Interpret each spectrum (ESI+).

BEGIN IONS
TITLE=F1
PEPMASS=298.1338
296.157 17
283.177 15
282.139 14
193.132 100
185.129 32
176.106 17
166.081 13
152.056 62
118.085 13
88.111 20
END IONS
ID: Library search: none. No formula scored well. Fragments with one fitting formula: 88.111 C5H14N+. tR 49 s.

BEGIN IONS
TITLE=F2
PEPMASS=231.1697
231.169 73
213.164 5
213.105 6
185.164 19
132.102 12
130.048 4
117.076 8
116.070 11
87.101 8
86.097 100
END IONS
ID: C11H23N2O3+; most likely C11H22N2O3 as [M+H]+. No structure assigned. Likely class: Carboxylic acids and derivatives. A better scan would help confirm this. tR 106 s.
Peaks:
- m/z 86.097 C5H12N+
- m/z 116.070 C5H10NO2+
- m/z 132.102 C6H14NO2+ (loss of C5H9NO)
- m/z 185.164 C10H21N2O+ (loss of CH2O2)
- m/z 231.169 C11H23N2O3+ (precursor)
Ranked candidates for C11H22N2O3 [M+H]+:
- CCCCNCC(=O)NC(C(=O)O)C(C)C (30%)
- H-Ile-Val-OH, CCC(C)C(N)C(=O)NC(C(=O)O)C(C)C (3%)
- Valylleucine, CC(C)CC(NC(=O)C(N)C(C)C)C(=O)O (3%)
- other (64%)

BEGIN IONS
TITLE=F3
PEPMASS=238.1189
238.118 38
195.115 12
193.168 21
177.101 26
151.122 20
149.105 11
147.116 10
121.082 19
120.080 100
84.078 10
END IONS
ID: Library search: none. No formula scored well. Fragments with one fitting formula: 151.122 C9H15N2+, 147.116 C11H15+, 120.080 C8H10N+. Possible markers: 120.080 (phenylalanine immonium). tR 73 s.

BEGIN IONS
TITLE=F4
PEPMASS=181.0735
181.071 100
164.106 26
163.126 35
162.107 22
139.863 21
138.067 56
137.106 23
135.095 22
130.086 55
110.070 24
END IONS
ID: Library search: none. No formula scored well. Losses from the precursor: HNCO to 138.067. Fragments with one fitting formula: 130.086 C6H12NO2+. tR 64 s.

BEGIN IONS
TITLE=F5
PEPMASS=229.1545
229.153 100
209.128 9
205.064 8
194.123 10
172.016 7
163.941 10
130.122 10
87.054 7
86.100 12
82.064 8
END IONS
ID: The ion is C11H21N2O3+. A better scan would help confirm this. tR 65 s.

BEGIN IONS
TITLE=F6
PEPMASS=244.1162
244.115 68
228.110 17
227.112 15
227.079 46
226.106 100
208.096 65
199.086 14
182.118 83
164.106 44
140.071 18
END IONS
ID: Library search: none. No formula scored well. Losses from the precursor: H2O to 226.106, 2 H2O to 208.096. tR 62 s.

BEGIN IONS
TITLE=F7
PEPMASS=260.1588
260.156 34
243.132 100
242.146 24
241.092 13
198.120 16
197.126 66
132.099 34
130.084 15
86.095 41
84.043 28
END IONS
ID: The ion is C11H22N3O4+. A better scan would help confirm this. tR 53 s.

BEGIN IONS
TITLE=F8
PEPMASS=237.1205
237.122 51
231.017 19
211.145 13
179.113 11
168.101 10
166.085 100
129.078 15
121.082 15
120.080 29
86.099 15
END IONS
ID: C10H18N2NaO3+; most likely C10H18N2O3 as [M+Na]+. No structure assigned. This ion alone may not settle the call. tR 104 s.
Peaks:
- m/z 120.080 C8H10N+
- m/z 166.085 C9H12NO2+ (loss of CH6NNaO)
- m/z 168.101 C9H14NO2+ (loss of CH4NNaO)
- m/z 237.122 C10H18N2NaO3+ (precursor)

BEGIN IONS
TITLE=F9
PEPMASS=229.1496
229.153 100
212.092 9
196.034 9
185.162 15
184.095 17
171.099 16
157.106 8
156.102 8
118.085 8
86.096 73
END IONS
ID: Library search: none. No formula scored well. Fragments with one fitting formula: 86.096 C5H12N+. Possible markers: 86.096 (leucine or isoleucine immonium). tR 86 s.

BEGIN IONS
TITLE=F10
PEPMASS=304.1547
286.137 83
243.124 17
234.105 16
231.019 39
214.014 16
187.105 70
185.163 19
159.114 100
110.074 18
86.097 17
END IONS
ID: Best ion formula, uncertain: C17H22NO4+. A better scan would help confirm this. Some main peaks are unassigned, so the spectrum may be mixed. tR 107 s.

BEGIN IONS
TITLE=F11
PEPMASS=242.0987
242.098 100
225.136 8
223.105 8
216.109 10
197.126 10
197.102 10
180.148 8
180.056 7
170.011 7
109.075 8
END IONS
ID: Best ion formula, uncertain: C9H17NNaO5+. A better scan would help confirm this. tR 50 s.

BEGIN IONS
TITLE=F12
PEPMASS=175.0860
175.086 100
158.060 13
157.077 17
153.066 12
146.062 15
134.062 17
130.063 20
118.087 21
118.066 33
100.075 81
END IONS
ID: C10H11N2O+; most likely C10H10N2O as [M+H]+. No structure assigned. tR 98 s.

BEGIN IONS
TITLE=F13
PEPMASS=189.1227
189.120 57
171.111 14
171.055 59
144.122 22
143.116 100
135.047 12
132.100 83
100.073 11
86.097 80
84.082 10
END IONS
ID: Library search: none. No formula scored well. Losses from the precursor: H2O to 171.111, CH2O2 to 143.116. Fragments with one fitting formula: 86.097 C5H12N+. Possible markers: 86.097 (leucine or isoleucine immonium). tR 54 s.

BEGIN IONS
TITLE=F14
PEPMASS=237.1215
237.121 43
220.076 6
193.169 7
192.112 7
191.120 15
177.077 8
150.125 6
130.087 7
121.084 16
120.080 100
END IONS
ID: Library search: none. No formula scored well. Fragments with one fitting formula: 120.080 C8H10N+. Possible markers: 120.080 (phenylalanine immonium). tR 66 s.

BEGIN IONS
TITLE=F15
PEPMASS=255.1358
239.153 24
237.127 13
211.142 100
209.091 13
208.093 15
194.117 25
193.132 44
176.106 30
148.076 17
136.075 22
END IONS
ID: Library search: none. No formula scored well. tR 106 s.

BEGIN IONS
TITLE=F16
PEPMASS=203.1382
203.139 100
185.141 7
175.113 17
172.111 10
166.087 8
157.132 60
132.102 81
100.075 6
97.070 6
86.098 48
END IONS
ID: Tentatively Ala-Leu, CC(C)CC(NC(=O)C(C)N)C(=O)O or a related isomer (C9H18N2O3, [M+H]+). tR 48 s.
Peaks:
- m/z 100.075 C5H10NO+
- m/z 132.102 C6H14NO2+ (loss of C3H5NO)
- m/z 157.132 C8H17N2O+ (loss of CH2O2)
- m/z 203.139 C9H19N2O3+ (precursor)
Ranked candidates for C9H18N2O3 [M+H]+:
- Ala-Leu, CC(C)CC(NC(=O)C(C)N)C(=O)O (54%)
- Ala-Ile, CCC(C)C(NC(=O)C(C)N)C(=O)O (23%)
- H-Beta-Ala-Leu-OH, CC(C)CC(NC(=O)CCN)C(=O)O (3%)
- other (20%)

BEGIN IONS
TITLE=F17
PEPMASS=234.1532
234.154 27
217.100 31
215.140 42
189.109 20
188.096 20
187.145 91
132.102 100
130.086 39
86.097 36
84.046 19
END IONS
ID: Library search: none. No formula scored well. Fragments with one fitting formula: 132.102 C6H14NO2+, 130.086 C6H12NO2+, 86.097 C5H12N+. Possible markers: 86.097 (leucine or isoleucine immonium). tR 56 s.

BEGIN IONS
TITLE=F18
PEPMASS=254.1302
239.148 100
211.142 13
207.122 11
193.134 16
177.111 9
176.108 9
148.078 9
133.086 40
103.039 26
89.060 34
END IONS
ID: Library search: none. No formula scored well. tR 110 s.

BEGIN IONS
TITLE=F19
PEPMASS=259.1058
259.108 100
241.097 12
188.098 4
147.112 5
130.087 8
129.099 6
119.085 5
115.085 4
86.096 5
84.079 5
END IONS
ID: Best ion formula, uncertain: C14H15N2O3+. A better scan would help confirm this. tR 89 s.

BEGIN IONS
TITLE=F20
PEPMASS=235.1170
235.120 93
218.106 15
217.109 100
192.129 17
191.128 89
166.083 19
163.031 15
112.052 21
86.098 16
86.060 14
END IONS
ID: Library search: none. No formula scored well. Losses from the precursor: CO2 to 191.128. Fragments with one fitting formula: 86.060 C4H8NO+. tR 109 s.

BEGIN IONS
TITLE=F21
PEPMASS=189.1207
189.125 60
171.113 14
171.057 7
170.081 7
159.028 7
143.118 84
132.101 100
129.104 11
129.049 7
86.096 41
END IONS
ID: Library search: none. No formula scored well. Fragments with one fitting formula: 86.096 C5H12N+. Possible markers: 86.096 (leucine or isoleucine immonium). tR 60 s.

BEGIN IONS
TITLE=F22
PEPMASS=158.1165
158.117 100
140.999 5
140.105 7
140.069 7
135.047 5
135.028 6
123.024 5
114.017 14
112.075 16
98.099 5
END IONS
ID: The ion is C8H16NO2+. A better scan would help confirm this. tR 82 s.

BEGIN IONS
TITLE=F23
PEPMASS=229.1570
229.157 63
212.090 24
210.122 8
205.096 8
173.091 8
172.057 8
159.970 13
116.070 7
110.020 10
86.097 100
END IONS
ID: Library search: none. No formula scored well. Fragments with one fitting formula: 86.097 C5H12N+. Possible markers: 86.097 (leucine or isoleucine immonium). tR 87 s.

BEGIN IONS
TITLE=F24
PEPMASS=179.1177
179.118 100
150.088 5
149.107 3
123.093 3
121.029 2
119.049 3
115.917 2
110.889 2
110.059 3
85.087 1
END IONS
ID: The ion is C10H15N2O+. A better scan would help confirm this. tR 107 s.

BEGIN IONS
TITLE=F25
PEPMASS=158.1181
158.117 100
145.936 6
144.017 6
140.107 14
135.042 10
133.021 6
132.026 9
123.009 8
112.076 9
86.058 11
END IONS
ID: The ion is C8H16NO2+. A better scan would help confirm this. tR 81 s.

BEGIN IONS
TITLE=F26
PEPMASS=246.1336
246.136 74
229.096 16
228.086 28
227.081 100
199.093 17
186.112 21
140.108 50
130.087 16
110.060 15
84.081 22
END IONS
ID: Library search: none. No formula scored well. Losses from the precursor: C2H4O2 to 186.112, C6H10O5 to 84.081. Fragments with one fitting formula: 130.087 C6H12NO2+, 110.060 C6H8NO+, 84.081 C5H10N+. Possible markers: 84.081 (lysine or pipecolate immonium). tR 100 s.

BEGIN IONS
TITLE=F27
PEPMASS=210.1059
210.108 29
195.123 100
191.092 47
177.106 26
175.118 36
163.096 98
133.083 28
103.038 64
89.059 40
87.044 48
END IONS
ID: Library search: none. No formula scored well. Fragments with one fitting formula: 103.038 C4H7O3+. tR 59 s.

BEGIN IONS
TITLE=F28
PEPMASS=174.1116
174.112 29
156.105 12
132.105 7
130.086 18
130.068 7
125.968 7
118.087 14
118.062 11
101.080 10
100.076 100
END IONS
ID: C8H16NO3+; most likely C8H15NO3 as [M+H]+. No structure assigned. tR 90 s.
Peaks:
- m/z 100.076 C5H10NO+ (loss of C3H6O2)
- m/z 118.087 C5H12NO2+ (loss of C3H4O)
- m/z 130.086 C6H12NO2+ (loss of C2H4O)
- m/z 174.112 C8H16NO3+ (precursor)

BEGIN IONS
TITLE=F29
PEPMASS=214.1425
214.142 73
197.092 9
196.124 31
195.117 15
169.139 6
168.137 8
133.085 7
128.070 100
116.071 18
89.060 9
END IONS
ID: The ion is C11H20NO3+. A better scan would help confirm this. tR 56 s.
Peaks:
- m/z 116.071 C5H10NO2+ (loss of C6H10O)
- m/z 128.070 C6H10NO2+ (loss of C5H10O)
- m/z 214.142 C11H20NO3+ (precursor)

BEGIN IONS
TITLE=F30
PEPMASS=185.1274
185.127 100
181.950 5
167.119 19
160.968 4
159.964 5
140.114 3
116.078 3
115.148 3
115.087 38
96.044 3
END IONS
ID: C9H17N2O2+; most likely C9H16N2O2 as [M+H]+. No structure assigned. A better scan would help confirm this. tR 94 s.
Peaks:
- m/z 96.044 C5H6NO+ (loss of C4H11NO)
- m/z 115.087 C5H11N2O+ (loss of C4H6O)
- m/z 185.127 C9H17N2O2+ (precursor)

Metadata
Organism: Homo sapiens
MS platform: maXis
Study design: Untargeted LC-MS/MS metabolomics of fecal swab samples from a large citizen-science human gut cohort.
Material: feces
Clinical group: unhealthy (not otherwise specified)
Extract: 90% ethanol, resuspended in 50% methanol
Title: AmericanGut3K dataset
